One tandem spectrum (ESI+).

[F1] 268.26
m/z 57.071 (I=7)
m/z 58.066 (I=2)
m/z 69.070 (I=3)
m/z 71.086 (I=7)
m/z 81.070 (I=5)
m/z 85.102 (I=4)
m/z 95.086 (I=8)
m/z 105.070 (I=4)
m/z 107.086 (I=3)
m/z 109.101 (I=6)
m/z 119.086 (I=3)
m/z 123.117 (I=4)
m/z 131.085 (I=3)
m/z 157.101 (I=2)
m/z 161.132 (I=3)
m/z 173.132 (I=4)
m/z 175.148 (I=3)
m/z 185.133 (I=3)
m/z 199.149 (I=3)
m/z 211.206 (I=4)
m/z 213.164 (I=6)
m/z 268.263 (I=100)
By mass alone: 57.071 C4H9+. Eluted at 5.1 min.

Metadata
Source: Euphorbiaceae
MS platform: Q-Exactive Plus
Preparation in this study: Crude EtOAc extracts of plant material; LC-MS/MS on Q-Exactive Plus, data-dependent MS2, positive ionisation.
Extract: ethyl acetate
Method: Q-Exactive Plus, ddMS2, positive mode
Setting: New Caledonia
Material: plant crude extract
Dataset: New Caledonian Euphorbiaceae part2
